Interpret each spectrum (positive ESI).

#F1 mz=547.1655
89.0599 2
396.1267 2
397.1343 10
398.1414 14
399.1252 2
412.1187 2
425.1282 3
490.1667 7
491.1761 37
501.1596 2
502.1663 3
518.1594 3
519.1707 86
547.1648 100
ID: Neutral losses: CO to 519.1707. Formula candidates: C21H32NaO15+ (92% of fragment height). Retention 310 s.

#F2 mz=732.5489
87.0444 11 C4H7O2+
89.0599 100 C4H9O2+
131.0703 6 C6H11O3+
133.0861 67 C6H13O3+
177.1124 22 C8H17O4+
221.1396 3
309.1927 2
547.3333 13 C24H51O13+
732.5497 3 C36H78NO13+ (precursor)
ID: Tentatively CCCCCCCCCCCCOCCOCCOCCOCCOCCOCCOCCOCCOCCOCCOCCOCCO or a related isomer (C36H74O13, [M+NH4]+). (p = 0.58). Retention 311 s.
Structure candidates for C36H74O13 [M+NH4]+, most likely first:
- CCCCCCCCCCCCOCCOCCOCCOCCOCCOCCOCCOCCOCCOCCOCCOCCO (0.58)
- CCCCCCCCCCCCC(O)COCCOCCOCCOCCOCCOCCOCCOCCOCCOCCOCCO (0.03)
- not listed (0.39)

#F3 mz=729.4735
75.0444 100 C3H7O2+
81.0701 8 C6H9+
85.0287 18 C4H5O2+
95.0494 11 C6H7O+
95.0859 7 C7H11+
105.0704 11 C8H9+
107.0858 9 C8H11+
111.0445 7 C6H7O2+
119.0857 10 C9H11+
123.0808 6 C8H11O+
129.0547 10 C6H9O3+
135.0806 11 C9H11O+
143.0858 7 C11H11+
145.1014 14 C11H13+
147.1171 8 C11H15+
157.1020 9 C12H13+
159.1181 8
165.1281 13 C11H17O+
171.1178 7 C13H15+
191.1431 15 C13H19O+
195.1170 7 C15H15+
197.1325 7 C15H17+
205.1591 65 C14H21O+
209.1331 7 C16H17+
223.1480 9 C17H19+
579.3701 7 C36H51O6+
637.4095 17 C39H57O7+
729.4714 26 C46H65O7+ (precursor)
ID: Tentative composition C46H65O7+. This scan alone may not settle the call. (p = 0.79). Retention 315 s.

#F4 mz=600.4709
87.0440 5 C4H7O2+
89.0599 100 C4H9O2+
107.0704 2
131.0705 2
133.0861 73 C6H13O3+
177.1124 22 C8H17O4+
221.1385 4
283.1764 2
327.2015 3
371.2282 3
415.2547 27 C18H39O10+
600.4675 2 C30H66NO10+ (precursor)
ID: [M+NH4]+ of C30H62O10; probably Polidocanol, CCCCCCCCCCCCOCCOCCOCCOCCOCCOCCOCCOCCOCCO or a near isomer. (p = 0.86). Retention 315 s.
Structure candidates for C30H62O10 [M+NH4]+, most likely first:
- Polidocanol, CCCCCCCCCCCCOCCOCCOCCOCCOCCOCCOCCOCCOCCO (0.86)
- not listed (0.14)

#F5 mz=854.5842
85.1015 17 C6H13+
87.0443 31 C4H7O2+
89.0599 100 C4H9O2+
107.0474 2
117.0909 3
121.0649 14 C8H9O+
131.0706 10 C6H11O3+
133.0860 54 C6H13O3+
135.0807 3
147.0805 8 C10H11O+
149.0965 7 C10H13O+
163.1115 5 C11H15O+
165.0908 4
167.1066 4 C10H15O2+
175.0967 5 C8H15O4+
177.1129 14 C8H17O4+
190.0208 3
191.1071 5 C12H15O2+
193.1228 3
247.2064 25 C17H27O+
273.2224 3
283.1773 2
291.2319 24 C19H31O2+
299.1843 3
317.2484 3
335.2582 3
561.4650 3
854.5818 3 C43H84NO15+ (precursor)
ID: Tentatively CCCCCCCCCc1ccc(OCCOCCOCCOCCOCCOCCOCCOCCOCCOCCOCCOCCOCCOCCO)cc1 or a related isomer (C43H80O15, [M+NH4]+). (p = 0.52). Retention 318 s.
Structure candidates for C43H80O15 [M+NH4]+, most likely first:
- CCCCCCCCCc1ccc(OCCOCCOCCOCCOCCOCCOCCOCCOCCOCCOCCOCCOCCOCCO)cc1 (0.33)
- CCC(C)CCC(CC)c1ccc(OCCOCCOCCOCCOCCOCCOCCOCCOCCOCCOCCOCCOCCOCCO)cc1 (0.06)
- CCCCCCC(C)(C)c1ccc(OCCOCCOCCOCCOCCOCCOCCOCCOCCOCCOCCOCCOCCOCCO)cc1 (0.04)
- not listed (0.57)

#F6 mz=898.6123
85.1014 17 C6H13+
87.0443 32 C4H7O2+
89.0599 100 C4H9O2+
121.0650 12 C8H9O+
131.0705 15 C6H11O3+
133.0862 67 C6H13O3+
135.0804 6 C9H11O+
147.0811 7 C10H11O+
149.0961 6 C10H13O+
152.8267 4
163.1114 4
175.0971 7 C8H15O4+
177.1124 11 C8H17O4+
219.8843 4
247.2059 20 C17H27O+
291.2329 24 C19H31O2+
314.2004 4
645.0074 4
ID: Tentatively CCCCCCCCCc1ccc(OCCOCCOCCOCCOCCOCCOCCOCCOCCOCCOCCOCCOCCOCCOCCO)cc1 or a related isomer (C45H84O16, [M+NH4]+). (p = 0.52). Retention 319 s.
Structure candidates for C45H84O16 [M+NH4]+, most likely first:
- CCCCCCCCCc1ccc(OCCOCCOCCOCCOCCOCCOCCOCCOCCOCCOCCOCCOCCOCCOCCO)cc1 (0.39)
- CCC(C)CCC(CC)c1ccc(OCCOCCOCCOCCOCCOCCOCCOCCOCCOCCOCCOCCOCCOCCOCCO)cc1 (0.04)
- not listed (0.57)

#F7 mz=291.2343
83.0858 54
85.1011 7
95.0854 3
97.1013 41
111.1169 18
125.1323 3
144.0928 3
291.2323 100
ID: Low-mass fragments fit 85.1011 C6H13+, 83.0858 C6H11+. Retention 320 s.

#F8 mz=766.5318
85.1014 17 C6H13+
87.0443 26 C4H7O2+
89.0599 100 C4H9O2+
119.0860 3
121.0648 13 C8H9O+
131.0705 11 C6H11O3+
133.0861 64 C6H13O3+
135.0808 4 C9H11O+
147.0806 11 C10H11O+
149.0963 7 C10H13O+
163.1116 4 C11H15O+
165.0914 8 C10H13O2+
175.0975 7 C8H15O4+
177.1127 17 C8H17O4+
191.1062 3
193.1237 2
209.1172 2
211.1334 4
235.1322 2
247.2058 23 C17H27O+
255.1596 2
273.2216 5 C19H29O+
283.1753 3
291.2324 30 C19H31O2+
335.2594 4 C21H35O3+
749.5047 4 C39H73O13+
766.5310 7 C39H76NO13+ (precursor)
ID: Tentatively CCCCCCCCCc1ccc(OCCOCCOCCOCCOCCOCCOCCOCCOCCOCCOCCOCCO)cc1 or a related isomer (C39H72O13, [M+NH4]+). (p = 0.52). Retention 325 s.
Structure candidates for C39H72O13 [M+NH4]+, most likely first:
- CCCCCCCCCc1ccc(OCCOCCOCCOCCOCCOCCOCCOCCOCCOCCOCCOCCO)cc1 (0.33)
- CCCCCCC(C)(C)c1ccc(OCCOCCOCCOCCOCCOCCOCCOCCOCCOCCOCCOCCO)cc1 (0.04)
- not listed (0.63)

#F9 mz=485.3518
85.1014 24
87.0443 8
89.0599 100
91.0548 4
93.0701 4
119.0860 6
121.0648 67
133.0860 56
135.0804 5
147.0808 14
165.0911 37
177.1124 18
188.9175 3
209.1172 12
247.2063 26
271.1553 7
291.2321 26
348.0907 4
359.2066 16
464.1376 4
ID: Low-mass fragments fit 135.0804 C9H11O+, 133.0860 C6H13O3+, 121.0648 C8H9O+, 119.0860 C9H11+, 89.0599 C4H9O2+, 87.0443 C4H7O2+, 85.1014 C6H13+. Retention 333 s.

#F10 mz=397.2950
85.1014 33 C6H13+
87.0442 3
88.9267 3
89.0599 69
90.9768 3
91.0546 3
93.0700 14 C7H9+
95.0495 5 C6H7O+
119.0857 13 C9H11+
121.0650 100 C8H9O+
133.0862 35
135.0810 4 C9H11O+
137.9212 3
147.0808 9 C10H11O+
152.1355 3
165.0913 56 C10H13O2+
177.1125 5
183.1025 4 C10H15O3+
209.1177 15 C12H17O3+
227.1282 4
247.2067 7 C17H27O+
271.1546 60 C14H23O5+
280.3142 3
291.2317 7 C19H31O2+
ID: Tentatively nonoxynol 4, CCCCCCCCCc1ccc(OCCOCCOCCOCCO)cc1 or a related isomer (C23H40O5, [M+H]+). (p = 0.51). Retention 334 s.
Structure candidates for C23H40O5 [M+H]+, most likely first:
- CCCCCCC(C)(C)c1ccc(OCCOCCOCCOCCO)cc1 (0.25)
- nonoxynol 4, CCCCCCCCCc1ccc(OCCOCCOCCOCCO)cc1 (0.19)
- not listed (0.56)

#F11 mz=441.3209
85.1013 35 C6H13+
87.0441 5 C4H7O2+
89.0598 100
90.9771 6
91.0545 6 C7H7+
91.9038 3
93.0700 11 C7H9+
95.0494 4
107.0705 2
121.0649 97 C8H9O+
125.1467 2
133.0860 71
135.0806 5 C9H11O+
139.0753 3
147.0800 12 C10H11O+
149.0963 4 C10H13O+
163.1128 5 C11H15O+
165.0913 58 C10H13O2+
177.1123 11
209.1170 21 C12H17O3+
227.1290 4 C12H19O4+
247.2057 23 C17H27O+
271.1550 5 C14H23O5+
291.2319 16 C19H31O2+
305.0699 3
315.1801 44 C16H27O6+
366.2963 3
441.3236 11 C25H45O6+ (precursor)
ID: Tentatively CCCCCCCCCc1ccc(OCCOCCOCCOCCOCCO)cc1 or a related isomer (C25H44O6, [M+H]+). (p = 0.51). Retention 335 s.
Structure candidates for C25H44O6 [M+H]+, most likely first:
- CCCCCCC(C)(C)c1ccc(OCCOCCOCCOCCOCCO)cc1 (0.23)
- CCCCCCCCCc1ccc(OCCOCCOCCOCCOCCO)cc1 (0.22)
- not listed (0.55)

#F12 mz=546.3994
85.1013 19 C6H13+
87.0442 10 C4H7O2+
89.0598 100
91.0543 3
93.0699 6 C7H9+
95.0856 3
109.1011 3
119.0492 3
119.0856 3
121.0649 42 C8H9O+
131.0705 4 C6H11O3+
133.0860 74
135.0802 5 C9H11O+
147.0805 15 C10H11O+
149.0962 8 C10H13O+
163.1120 4
165.0911 32 C10H13O2+
177.1123 19
191.1067 3
209.1173 12 C12H17O3+
221.1386 3
247.2058 27 C17H27O+
291.2319 35 C19H31O2+
315.1793 4
335.2587 9
359.2070 3
403.2325 22 C20H35O8+
529.3736 20 C29H53O8+
ID: Tentatively CCCCCCCCCc1ccc(OCCOCCOCCOCCOCCOCCOCCO)cc1 or a related isomer (C29H52O8, [M+NH4]+). (p = 0.52). Retention 337 s.
Structure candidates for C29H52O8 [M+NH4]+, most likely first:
- CCCCCCCCCc1ccc(OCCOCCOCCOCCOCCOCCOCCO)cc1 (0.22)
- CCCCCCC(C)(C)c1ccc(OCCOCCOCCOCCOCCOCCOCCO)cc1 (0.18)
- not listed (0.60)

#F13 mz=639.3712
81.0699 2 C6H9+
85.0287 2 C4H5O2+
91.0389 4 C3H7O3+
94.9269 2
125.9069 2
180.2019 2
185.0434 3
200.8244 2
372.2577 3
385.1483 12 C16H26NaO9+
495.2948 18
639.3708 100 C32H56NaO11+ (precursor)
ID: Likely formula C32H56O11 ([M+Na]+, ion C32H56NaO11+). Another ion of the same compound would help confirm this. (p = 0.71). Retention 341 s.

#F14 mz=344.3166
81.0702 3
85.1014 2
88.0759 47 C4H10NO+
92.0707 74 C3H10NO2+
95.0856 4
106.0864 100 C4H12NO2+
116.0708 10 C5H10NO2+
283.2637 18 C18H35O2+
326.3058 58 C20H40NO2+
327.2899 3
344.3165 27 C20H42NO3+ (precursor)
ID: [M+H]+ of C20H41NO3; probably N,N-bis(2-hydroxyethyl)hexadecanamide, CCCCCCCCCCCCCCCC(=O)N(CCO)CCO or a near isomer. (p = 0.74). Retention 347 s.
Structure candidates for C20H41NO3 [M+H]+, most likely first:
- N,N-bis(2-hydroxyethyl)hexadecanamide, CCCCCCCCCCCCCCCC(=O)N(CCO)CCO (0.74)
- not listed (0.26)

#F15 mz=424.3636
85.1014 18 C6H13+
89.0599 100
90.9767 2
97.1013 4
99.1169 3
107.0704 3
111.1166 2
133.0860 46
151.0967 4 C6H15O4+
177.1125 10
195.1230 3
239.1493 16 C10H23O6+
257.2478 4
407.3370 23 C22H47O6+
ID: [M+NH4]+ of C22H46O6; probably Laureth-5, CCCCCCCCCCCCOCCOCCOCCOCCOCCO or a near isomer. (p = 0.73). Retention 348 s.
Structure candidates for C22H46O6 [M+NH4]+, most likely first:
- Laureth-5, CCCCCCCCCCCCOCCOCCOCCOCCOCCO (0.73)
- not listed (0.27)

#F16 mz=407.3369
85.1014 12 C6H13+
89.0599 64
133.0860 29
177.1125 4
239.1485 6 C10H23O6+
366.2984 100
407.3367 3 C22H47O6+ (precursor)
ID: Tentatively Laureth-5, CCCCCCCCCCCCOCCOCCOCCOCCOCCO or a related isomer (C22H46O6, [M+H]+). (p = 0.69). Retention 349 s.
Structure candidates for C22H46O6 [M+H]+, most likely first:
- Laureth-5, CCCCCCCCCCCCOCCOCCOCCOCCOCCO (0.69)
- CCCCCCCCC(C)CCOCCOCCOCCOCCOCCO (0.04)
- CCCCCCC(C)CCCCOCCOCCOCCOCCOCCO (0.03)
- not listed (0.24)

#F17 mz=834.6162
87.0442 14 C4H7O2+
89.0598 100 C4H9O2+
91.9035 3
117.0912 3
131.0706 5 C6H11O3+
133.0860 64 C6H13O3+
175.0969 5 C8H15O4+
177.1124 16 C8H17O4+
221.1385 3
249.8820 2
327.2027 2
597.1044 2
635.3867 7 C28H59O15+
656.0701 2
706.5472 2
834.6147 3 C41H88NO15+ (precursor)
ID: Tentatively CCCCCCCCCCCCCOCCOCCOCCOCCOCCOCCOCCOCCOCCOCCOCCOCCOCCOCCO or a related isomer (C41H84O15, [M+NH4]+). Class: Organooxygen compounds. (p = 0.51). Retention 350 s.
Structure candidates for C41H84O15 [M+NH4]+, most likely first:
- CCCCCCCCCCCCCOCCOCCOCCOCCOCCOCCOCCOCCOCCOCCOCCOCCOCCOCCO (0.37)
- CC(C)CCCCCCCCCCOCCOCCOCCOCCOCCOCCOCCOCCOCCOCCOCCOCCOCCOCCO (0.05)
- not listed (0.58)

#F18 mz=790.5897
87.0443 12 C4H7O2+
89.0599 100 C4H9O2+
117.0912 3
131.0704 4
133.0861 69 C6H13O3+
175.0970 3
177.1124 21 C8H17O4+
221.1386 4
283.1752 2
591.3567 8
790.5883 3 C39H84NO14+ (precursor)
ID: Likely formula C39H80O14 ([M+NH4]+, ion C39H84NO14+). (p = 0.77). Retention 352 s.
Structure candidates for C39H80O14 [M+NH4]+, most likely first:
- CCCCCCCCCCCCCOCCOCCOCCOCCOCCOCCOCCOCCOCCOCCOCCOCCOCCO (0.30)
- CCCCCCCCCCCC(C)OCCOCCOCCOCCOCCOCCOCCOCCOCCOCCOCCOCCOCCO (in silico) (0.04)
- CC(C)CCCCCCCCCCOCCOCCOCCOCCOCCOCCOCCOCCOCCOCCOCCOCCOCCO (0.04)
- not listed (0.62)

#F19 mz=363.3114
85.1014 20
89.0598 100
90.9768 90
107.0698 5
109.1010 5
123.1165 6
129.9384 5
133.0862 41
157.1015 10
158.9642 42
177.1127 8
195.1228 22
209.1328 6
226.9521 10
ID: Low-mass fragments fit 157.1015 C12H13+, 133.0862 C6H13O3+, 123.1165 C9H15+, 89.0598 C4H9O2+, 85.1014 C6H13+. Retention 352 s.

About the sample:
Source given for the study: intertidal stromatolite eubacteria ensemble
Mass spectrometer: Q Exactive
Preparation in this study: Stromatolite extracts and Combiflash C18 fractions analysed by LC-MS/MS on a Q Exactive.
Setting: intertidal pool
Data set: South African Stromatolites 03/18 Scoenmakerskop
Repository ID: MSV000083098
